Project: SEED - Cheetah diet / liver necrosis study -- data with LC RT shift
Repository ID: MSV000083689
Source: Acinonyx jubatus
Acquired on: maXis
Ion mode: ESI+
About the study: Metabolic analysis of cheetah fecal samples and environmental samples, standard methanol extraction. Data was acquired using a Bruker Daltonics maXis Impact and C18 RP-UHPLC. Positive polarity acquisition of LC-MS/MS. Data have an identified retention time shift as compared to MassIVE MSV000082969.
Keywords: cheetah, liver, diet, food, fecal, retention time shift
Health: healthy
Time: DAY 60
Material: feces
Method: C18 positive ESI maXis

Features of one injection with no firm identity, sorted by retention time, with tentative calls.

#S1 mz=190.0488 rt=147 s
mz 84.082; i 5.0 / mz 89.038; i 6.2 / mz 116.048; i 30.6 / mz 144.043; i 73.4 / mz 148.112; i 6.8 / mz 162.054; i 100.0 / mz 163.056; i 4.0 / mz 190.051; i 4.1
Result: Likely Kynurenic acid, O=C(O)c1cc(=O)c2ccccc2[nH]1 (C10H7NO3, [M+H]+). Confidence 0.78.
Ranked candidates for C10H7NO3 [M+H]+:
- Kynurenic acid, O=C(O)c1cc(=O)c2ccccc2[nH]1 (78%)
- 8-hydroxy-2-quinolinecarboxylic acid, O=C(O)c1ccc2cccc(O)c2n1 (5%)
- something else (17%)
Annotated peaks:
- 190.051: C10H8NO3+ (precursor)
- 162.054: C9H8NO2+ (CO lost)
- 144.043: C9H6NO+ (CH2O2 lost)
- 116.048: C8H6N+ (C2H2O3 lost)
- 89.038: C7H5+ (C3H3NO3 lost)

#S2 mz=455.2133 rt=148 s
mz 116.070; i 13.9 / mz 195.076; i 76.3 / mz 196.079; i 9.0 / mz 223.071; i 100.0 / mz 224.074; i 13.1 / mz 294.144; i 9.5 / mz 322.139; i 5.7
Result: Best ion formula, uncertain: C20H31N4O8+. This ion alone may not settle the call. Confidence 0.58.
Annotated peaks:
- 322.139: C15H20N3O5+ (C5H11NO3 lost)
- 294.144: C14H20N3O4+ (C6H11NO4 lost)
- 223.071: C10H11N2O4+
- 195.076: C9H11N2O3+
- 116.070: C5H10NO2+

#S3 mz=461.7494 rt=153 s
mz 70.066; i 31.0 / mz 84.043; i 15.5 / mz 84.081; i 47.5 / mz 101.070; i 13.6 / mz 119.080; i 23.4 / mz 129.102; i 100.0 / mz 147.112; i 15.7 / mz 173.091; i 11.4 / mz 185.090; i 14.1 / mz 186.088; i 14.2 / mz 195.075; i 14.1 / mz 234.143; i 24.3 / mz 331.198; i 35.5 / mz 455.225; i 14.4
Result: Fragments with one fitting formula: 119.080 C4H11N2O2+, 101.070 C4H9N2O+, 84.081 C5H10N+, 70.066 C4H8N+. No confident formula. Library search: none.

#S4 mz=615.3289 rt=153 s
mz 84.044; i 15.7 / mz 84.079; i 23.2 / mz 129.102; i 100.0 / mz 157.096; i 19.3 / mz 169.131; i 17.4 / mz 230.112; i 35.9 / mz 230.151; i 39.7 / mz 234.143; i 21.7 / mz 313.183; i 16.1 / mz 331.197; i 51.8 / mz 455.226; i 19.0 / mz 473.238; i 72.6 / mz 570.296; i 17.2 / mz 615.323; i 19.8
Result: Fragments with one fitting formula: 129.102 C6H13N2O+, 84.079 C5H10N+, 84.044 C4H6NO+. No confident formula. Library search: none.

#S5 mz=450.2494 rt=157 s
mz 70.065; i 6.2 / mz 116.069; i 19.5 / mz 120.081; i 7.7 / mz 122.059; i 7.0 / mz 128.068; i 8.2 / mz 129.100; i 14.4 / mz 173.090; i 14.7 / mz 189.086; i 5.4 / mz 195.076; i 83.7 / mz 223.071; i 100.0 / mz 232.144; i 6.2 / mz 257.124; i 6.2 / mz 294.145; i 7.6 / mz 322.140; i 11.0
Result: Fragments with one fitting formula: 120.081 C8H10N+, 116.069 C5H10NO2+, 70.065 C4H8N+. No confident formula. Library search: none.

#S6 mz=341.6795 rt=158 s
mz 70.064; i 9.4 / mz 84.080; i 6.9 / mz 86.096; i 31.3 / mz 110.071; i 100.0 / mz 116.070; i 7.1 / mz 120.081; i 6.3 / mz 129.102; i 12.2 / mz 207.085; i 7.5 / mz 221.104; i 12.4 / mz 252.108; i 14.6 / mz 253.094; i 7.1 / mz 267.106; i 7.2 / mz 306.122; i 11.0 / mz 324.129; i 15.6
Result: Fragments with one fitting formula: 129.102 C6H13N2O+, 120.081 C8H10N+, 116.070 C5H10NO2+, 86.096 C5H12N+, 84.080 C5H10N+, 70.064 C4H8N+. No confident formula. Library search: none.

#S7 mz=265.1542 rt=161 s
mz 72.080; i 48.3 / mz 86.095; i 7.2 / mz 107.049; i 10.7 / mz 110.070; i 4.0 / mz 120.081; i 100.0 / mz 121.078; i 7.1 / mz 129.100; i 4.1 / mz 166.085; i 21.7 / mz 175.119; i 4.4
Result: C14H21N2O3+; most likely C14H20N2O3 as [M+H]+. No structure assigned. Confidence 0.97.
Ranked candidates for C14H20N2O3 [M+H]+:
- Valylphenylalanine, CC(C)C(N)C(=O)NC(Cc1ccccc1)C(=O)O (10%)
- something else (90%)
Annotated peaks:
- 166.085: C9H12NO2+ (C5H9NO lost)
- 120.081: C8H10N+ (C6H11NO3 lost)
- 107.049: C7H7O+ (C7H14N2O2 lost)
- 86.095: C5H12N+ (C9H9NO3 lost)
- 72.080: C4H10N+ (C10H11NO3 lost)

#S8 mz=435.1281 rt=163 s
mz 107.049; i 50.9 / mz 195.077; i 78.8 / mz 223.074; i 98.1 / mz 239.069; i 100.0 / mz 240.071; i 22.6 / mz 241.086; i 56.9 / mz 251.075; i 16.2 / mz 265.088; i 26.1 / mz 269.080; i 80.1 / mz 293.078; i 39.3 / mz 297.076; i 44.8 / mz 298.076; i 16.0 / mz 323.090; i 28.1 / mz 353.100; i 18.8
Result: No confident formula. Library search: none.

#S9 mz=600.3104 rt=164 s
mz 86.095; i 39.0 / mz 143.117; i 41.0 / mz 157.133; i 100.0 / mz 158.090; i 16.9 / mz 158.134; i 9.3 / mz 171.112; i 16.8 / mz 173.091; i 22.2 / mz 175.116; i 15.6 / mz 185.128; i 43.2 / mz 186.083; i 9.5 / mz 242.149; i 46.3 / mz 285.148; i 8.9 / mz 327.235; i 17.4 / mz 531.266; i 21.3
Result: Fragments with one fitting formula: 173.091 C7H13N2O3+, 86.095 C5H12N+. No confident formula. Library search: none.

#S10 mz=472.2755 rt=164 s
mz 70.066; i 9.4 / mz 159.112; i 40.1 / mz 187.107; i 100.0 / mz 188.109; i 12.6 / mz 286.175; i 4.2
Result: Best ion formula, uncertain: C21H38N5O7+. Confidence 0.53.
Annotated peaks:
- 286.175: C13H24N3O4+ (C8H14N2O3 lost)
- 187.107: C8H15N2O3+
- 159.112: C7H15N2O2+
- 70.066: C4H8N+

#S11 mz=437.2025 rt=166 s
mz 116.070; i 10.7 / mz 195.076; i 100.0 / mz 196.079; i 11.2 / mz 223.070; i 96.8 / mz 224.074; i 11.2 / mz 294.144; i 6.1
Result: Best ion formula, uncertain: C20H29N4O7+. Confidence 0.58.
Annotated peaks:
- 294.144: C14H20N3O4+ (C6H9NO3 lost)
- 223.070: C10H11N2O4+
- 195.076: C9H11N2O3+
- 116.070: C5H10NO2+

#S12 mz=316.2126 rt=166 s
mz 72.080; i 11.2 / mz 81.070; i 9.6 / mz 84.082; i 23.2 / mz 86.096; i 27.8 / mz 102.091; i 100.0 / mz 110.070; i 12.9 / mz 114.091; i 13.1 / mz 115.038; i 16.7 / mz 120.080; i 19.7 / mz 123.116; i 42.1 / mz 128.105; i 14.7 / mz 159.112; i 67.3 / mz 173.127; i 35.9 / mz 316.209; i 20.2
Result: C16H30NO5+; most likely C16H29NO5 as [M+H]+. No structure assigned. This scan alone may not settle the call. Confidence 0.82.
Ranked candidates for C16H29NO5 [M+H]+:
- COC(=O)CCC(=O)OCCN1C(C)(C)CC(O)CC1(C)C (9%)
- CC1(C)CC(OC(=O)CCCC(=O)O)CC(C)(C)N1CCO (in silico) (3%)
- something else (88%)
Annotated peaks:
- 316.209: C16H30NO5+ (precursor)
- 123.116: C9H15+ (C7H15NO5 lost)
- 120.080: C8H10N+ (C8H20O5 lost)
- 115.038: C5H7O3+
- 114.091: C6H12NO+
- 102.091: C5H12NO+
- 86.096: C5H12N+
- 81.070: C6H9+
- 72.080: C4H10N+

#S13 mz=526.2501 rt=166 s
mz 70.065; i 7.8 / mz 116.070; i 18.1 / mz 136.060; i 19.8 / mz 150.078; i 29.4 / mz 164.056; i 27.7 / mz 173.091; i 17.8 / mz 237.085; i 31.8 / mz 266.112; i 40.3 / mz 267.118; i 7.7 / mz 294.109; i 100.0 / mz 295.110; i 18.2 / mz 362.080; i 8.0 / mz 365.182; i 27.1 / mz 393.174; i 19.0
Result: Fragments with one fitting formula: 173.091 C7H13N2O3+, 116.070 C5H10NO2+, 70.065 C4H8N+. No confident formula. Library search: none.

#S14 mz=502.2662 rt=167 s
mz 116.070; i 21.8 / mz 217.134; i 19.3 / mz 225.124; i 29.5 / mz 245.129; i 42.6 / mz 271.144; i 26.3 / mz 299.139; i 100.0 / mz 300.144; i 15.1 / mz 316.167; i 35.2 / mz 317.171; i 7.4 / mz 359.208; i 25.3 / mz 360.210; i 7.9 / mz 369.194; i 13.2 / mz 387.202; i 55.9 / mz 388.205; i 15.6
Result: Best ion formula, uncertain: C25H36N5O6+. Confidence 0.65.
Annotated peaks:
- 387.202: C20H27N4O4+ (C5H9NO2 lost)
- 316.167: C22H22NO+ (C3H14N4O5 lost)
- 299.139: C17H19N2O3+
- 271.144: C16H19N2O2+
- 225.124: C14H15N3+•
- 217.134: C13H17N2O+
- 116.070: C5H10NO2+

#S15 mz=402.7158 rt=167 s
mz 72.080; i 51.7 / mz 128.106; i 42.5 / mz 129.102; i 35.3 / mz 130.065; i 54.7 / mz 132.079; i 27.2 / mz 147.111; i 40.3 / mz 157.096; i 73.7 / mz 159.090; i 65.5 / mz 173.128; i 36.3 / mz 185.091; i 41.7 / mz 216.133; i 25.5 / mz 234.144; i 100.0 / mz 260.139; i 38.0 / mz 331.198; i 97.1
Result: Fragments with one fitting formula: 159.090 C10H11N2+, 147.111 C6H15N2O2+, 132.079 C9H10N+, 130.065 C9H8N+, 72.080 C4H10N+. No confident formula. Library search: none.

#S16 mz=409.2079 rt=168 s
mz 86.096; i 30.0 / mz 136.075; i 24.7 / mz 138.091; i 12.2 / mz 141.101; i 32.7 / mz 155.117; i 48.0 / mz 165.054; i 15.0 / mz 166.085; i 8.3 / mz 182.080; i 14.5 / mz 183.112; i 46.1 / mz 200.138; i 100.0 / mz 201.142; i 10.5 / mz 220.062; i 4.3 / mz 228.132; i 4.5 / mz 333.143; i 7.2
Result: [M+H]+ of C19H28N4O6; a weak lead is Asn-Leu-Tyr, CC(C)CC(NC(=O)C(N)CC(N)=O)C(=O)NC(Cc1ccc(O)cc1)C(=O)O or something close to it. Class: Polypeptides. Confidence 0.52.
Ranked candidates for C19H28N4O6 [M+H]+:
- Asn-Leu-Tyr, CC(C)CC(NC(=O)C(N)CC(N)=O)C(=O)NC(Cc1ccc(O)cc1)C(=O)O (42%)
- Asn-Ile-Tyr, CCC(C)C(NC(=O)C(N)CC(N)=O)C(=O)NC(Cc1ccc(O)cc1)C(=O)O (10%)
- something else (48%)
Annotated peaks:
- 333.143: C17H21N2O5+ (C2H8N2O lost)
- 228.132: C10H18N3O3+ (C9H11NO3 lost)
- 200.138: C9H18N3O2+
- 183.112: C9H15N2O2+
- 182.080: C9H12NO3+
- 166.085: C9H12NO2+
- 165.054: C9H9O3+
- 155.117: C8H15N2O+
- 141.101: C7H13N2O+
- 138.091: C8H12NO+
- 136.075: C8H10NO+
- 86.096: C5H12N+

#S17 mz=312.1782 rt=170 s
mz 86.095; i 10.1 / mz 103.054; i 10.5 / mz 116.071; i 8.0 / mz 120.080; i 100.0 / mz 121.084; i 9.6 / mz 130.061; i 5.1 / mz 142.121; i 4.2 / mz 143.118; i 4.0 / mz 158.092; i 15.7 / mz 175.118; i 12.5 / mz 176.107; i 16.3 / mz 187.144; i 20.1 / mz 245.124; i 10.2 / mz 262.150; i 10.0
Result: Fragments with one fitting formula: 120.080 C8H10N+, 116.071 C5H10NO2+, 103.054 C8H7+, 86.095 C5H12N+. No confident formula. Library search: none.

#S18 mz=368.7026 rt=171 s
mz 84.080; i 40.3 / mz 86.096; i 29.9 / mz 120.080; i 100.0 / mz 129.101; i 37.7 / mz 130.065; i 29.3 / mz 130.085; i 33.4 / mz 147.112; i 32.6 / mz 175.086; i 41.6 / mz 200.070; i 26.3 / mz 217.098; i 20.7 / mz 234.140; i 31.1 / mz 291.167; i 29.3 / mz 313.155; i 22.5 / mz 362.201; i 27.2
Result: Fragments with one fitting formula: 147.112 C6H15N2O2+, 130.065 C9H8N+, 120.080 C8H10N+, 86.096 C5H12N+, 84.080 C5H10N+. No confident formula. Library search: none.

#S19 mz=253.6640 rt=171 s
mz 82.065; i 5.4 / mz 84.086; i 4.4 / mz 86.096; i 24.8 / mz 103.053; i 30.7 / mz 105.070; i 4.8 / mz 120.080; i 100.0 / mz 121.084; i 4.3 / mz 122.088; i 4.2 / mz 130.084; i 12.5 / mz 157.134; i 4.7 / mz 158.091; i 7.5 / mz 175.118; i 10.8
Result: No confident formula. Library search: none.

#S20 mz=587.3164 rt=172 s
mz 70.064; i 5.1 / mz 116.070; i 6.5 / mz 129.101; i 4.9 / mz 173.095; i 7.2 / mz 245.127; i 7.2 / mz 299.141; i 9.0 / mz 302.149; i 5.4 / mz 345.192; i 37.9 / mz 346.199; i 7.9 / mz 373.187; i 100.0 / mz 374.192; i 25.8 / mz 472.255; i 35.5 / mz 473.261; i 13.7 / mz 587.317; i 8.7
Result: Best ion formula, uncertain: C29H43N6O7+. Confidence 0.54.
Annotated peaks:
- 587.317: C29H43N6O7+ (precursor)
- 472.255: C24H34N5O5+ (C5H9NO2 lost)
- 346.199: C20H28NO4+
- 302.149: C16H20N3O3+
- 299.141: C22H19O+
- 245.127: C14H17N2O2+
- 173.095: C12H13O+
- 129.101: C6H13N2O+
- 116.070: C5H10NO2+
- 70.064: C4H8N+

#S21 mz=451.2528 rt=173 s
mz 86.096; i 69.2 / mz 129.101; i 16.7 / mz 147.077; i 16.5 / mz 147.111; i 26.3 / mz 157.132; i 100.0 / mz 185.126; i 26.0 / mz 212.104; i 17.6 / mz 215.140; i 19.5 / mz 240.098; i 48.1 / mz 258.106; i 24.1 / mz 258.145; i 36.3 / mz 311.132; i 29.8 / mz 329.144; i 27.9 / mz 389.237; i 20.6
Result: Fragments with one fitting formula: 147.111 C6H15N2O2+, 86.096 C5H12N+. No confident formula. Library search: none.

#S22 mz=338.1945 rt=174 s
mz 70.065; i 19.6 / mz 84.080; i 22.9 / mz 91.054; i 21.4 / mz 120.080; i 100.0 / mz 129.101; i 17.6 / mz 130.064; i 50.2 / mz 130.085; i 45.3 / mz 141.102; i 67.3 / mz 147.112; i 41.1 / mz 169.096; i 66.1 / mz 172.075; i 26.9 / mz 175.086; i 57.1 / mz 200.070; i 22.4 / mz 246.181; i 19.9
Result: Best ion formula, uncertain: C16H29NNaO5+. This ion alone may not settle the call. Confidence 0.75.
Annotated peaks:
- 246.181: C14H25NNaO+ (C2H4O4 lost)
- 172.075: C11H10NO+ (C5H19NaO4 lost)
- 130.085: C6H12NO2+
- 130.064: C9H8N+
- 120.080: C8H10N+
- 91.054: C7H7+
- 84.080: C5H10N+
- 70.065: C4H8N+

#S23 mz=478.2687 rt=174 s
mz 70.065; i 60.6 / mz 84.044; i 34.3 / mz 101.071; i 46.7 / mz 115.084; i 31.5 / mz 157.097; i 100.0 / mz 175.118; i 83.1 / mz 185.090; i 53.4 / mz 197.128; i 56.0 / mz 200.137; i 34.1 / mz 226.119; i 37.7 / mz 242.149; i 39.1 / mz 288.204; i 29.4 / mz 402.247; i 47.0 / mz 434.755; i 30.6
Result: Fragments with one fitting formula: 101.071 C4H9N2O+, 84.044 C4H6NO+, 70.065 C4H8N+. No confident formula. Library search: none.

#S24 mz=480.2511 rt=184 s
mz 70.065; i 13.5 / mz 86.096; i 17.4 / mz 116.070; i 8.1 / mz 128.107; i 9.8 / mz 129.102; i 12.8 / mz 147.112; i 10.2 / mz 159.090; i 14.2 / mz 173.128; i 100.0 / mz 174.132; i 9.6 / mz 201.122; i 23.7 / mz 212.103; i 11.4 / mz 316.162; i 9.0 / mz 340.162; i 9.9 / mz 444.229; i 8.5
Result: Fragments with one fitting formula: 147.112 C6H15N2O2+, 129.102 C6H13N2O+, 116.070 C5H10NO2+, 86.096 C5H12N+, 70.065 C4H8N+. No confident formula. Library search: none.

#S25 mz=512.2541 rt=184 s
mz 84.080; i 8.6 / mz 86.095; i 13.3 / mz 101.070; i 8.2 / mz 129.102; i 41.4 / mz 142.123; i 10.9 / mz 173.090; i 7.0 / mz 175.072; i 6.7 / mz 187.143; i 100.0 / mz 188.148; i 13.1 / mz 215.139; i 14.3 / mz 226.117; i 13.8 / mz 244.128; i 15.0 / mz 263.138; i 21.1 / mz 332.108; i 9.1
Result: Fragments with one fitting formula: 142.123 C8H16NO+, 101.070 C4H9N2O+, 86.095 C5H12N+, 84.080 C5H10N+. No confident formula. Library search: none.

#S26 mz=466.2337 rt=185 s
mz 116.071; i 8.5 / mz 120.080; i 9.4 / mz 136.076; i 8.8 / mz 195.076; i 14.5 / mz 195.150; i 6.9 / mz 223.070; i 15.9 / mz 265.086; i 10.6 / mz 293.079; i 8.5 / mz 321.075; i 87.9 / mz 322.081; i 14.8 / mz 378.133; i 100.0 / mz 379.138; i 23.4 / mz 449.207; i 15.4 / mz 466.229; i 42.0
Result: C26H32N3O5+; most likely C26H31N3O5 as [M+H]+. No structure assigned. This scan alone may not settle the call. Confidence 0.86.
Ranked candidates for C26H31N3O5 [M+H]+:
- COc1cc2ccc1Oc1cc(ccc1O)C=CC(=O)NCCCCNCCCNC(=O)C=C2 (15%)
- COc1cc2ccc1C=CC(=O)NCCCCNCCCNC(=O)C=Cc1ccc(O)c(c1)O2 (13%)
- something else (72%)
Annotated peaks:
- 466.229: C26H32N3O5+ (precursor)
- 449.207: C26H29N2O5+ (NH3 lost)
- 378.133: C22H20NO5+ (C4H12N2 lost)
- 321.075: C19H13O5+ (C7H19N3 lost)
- 293.079: C18H13O4+ (C8H19N3O lost)
- 223.070: C10H11N2O4+
- 195.076: C9H11N2O3+
- 136.076: C8H10NO+
- 120.080: C8H10N+
- 116.071: C5H10NO2+

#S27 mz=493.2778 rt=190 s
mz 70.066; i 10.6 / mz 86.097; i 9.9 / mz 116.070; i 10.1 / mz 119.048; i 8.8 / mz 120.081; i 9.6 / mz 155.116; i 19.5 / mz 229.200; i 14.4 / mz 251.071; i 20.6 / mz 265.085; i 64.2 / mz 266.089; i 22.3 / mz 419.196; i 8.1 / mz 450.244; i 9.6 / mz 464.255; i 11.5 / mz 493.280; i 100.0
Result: [M+H]+ of C28H36N4O4; a weak lead is O=C1CC2NCCCNCCCCN(CCCN1)C(=O)C1c3c(cccc32)OC1c1ccc(O)cc1 or something close to it. Confidence 0.50.
Ranked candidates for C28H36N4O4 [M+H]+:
- O=C1C2c3cc(ccc3OC2c2ccc(O)cc2)C2CC(O)=NCCCN1CCCCNCCCN2 (27%)
- O=C1CC2NCCCNCCCCN(CCCN1)C(=O)C=Cc1ccc(O)c(c1)Oc1ccc2cc1 (15%)
- O=C1CC2NCCCNCCCCN(CCCN1)C(=O)C1c3c(cccc32)OC1c1ccc(O)cc1 (14%)
- something else (44%)
Annotated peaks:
- 493.280: C28H37N4O4+ (precursor)
- 464.255: C27H34N3O4+ (CH3N lost)
- 419.196: C25H27N2O4+ (C3H10N2 lost)
- 265.085: C17H13O3+
- 155.116: C8H15N2O+
- 120.081: C8H10N+
- 119.048: C8H7O+
- 116.070: C5H10NO2+
- 86.097: C5H12N+

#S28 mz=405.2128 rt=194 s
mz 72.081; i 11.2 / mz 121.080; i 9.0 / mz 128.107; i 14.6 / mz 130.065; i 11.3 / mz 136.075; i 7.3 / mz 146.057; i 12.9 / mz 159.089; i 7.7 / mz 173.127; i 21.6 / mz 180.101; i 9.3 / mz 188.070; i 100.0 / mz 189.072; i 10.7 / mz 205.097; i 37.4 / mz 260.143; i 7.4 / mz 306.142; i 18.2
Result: Likely CC(C)C(N)C(=O)NC(C(=O)NC(Cc1c[nH]c2ccccc12)C(=O)O)C(C)O or a close isomer (C20H28N4O5, [M+H]+). Confidence 0.70.
Ranked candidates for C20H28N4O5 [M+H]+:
- CC(C)C(N)C(=O)NC(C(=O)NC(Cc1c[nH]c2ccccc12)C(=O)O)C(C)O (70%)
- something else (30%)
Annotated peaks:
- 306.142: C15H20N3O4+ (C5H9NO lost)
- 260.143: C19H18N+ (CH11N3O5 lost)
- 205.097: C11H13N2O2+
- 188.070: C11H10NO2+
- 180.101: C10H14NO2+
- 173.127: C8H17N2O2+
- 136.075: C8H10NO+
- 130.065: C9H8N+
- 128.107: C7H14NO+
- 72.081: C4H10N+

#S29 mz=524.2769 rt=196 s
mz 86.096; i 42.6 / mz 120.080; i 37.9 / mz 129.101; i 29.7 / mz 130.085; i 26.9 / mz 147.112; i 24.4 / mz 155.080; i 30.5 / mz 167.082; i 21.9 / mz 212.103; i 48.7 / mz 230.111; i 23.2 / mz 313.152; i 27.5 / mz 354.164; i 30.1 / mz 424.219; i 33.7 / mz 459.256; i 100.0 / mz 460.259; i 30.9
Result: Fragments with one fitting formula: 120.080 C8H10N+, 86.096 C5H12N+. No confident formula. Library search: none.
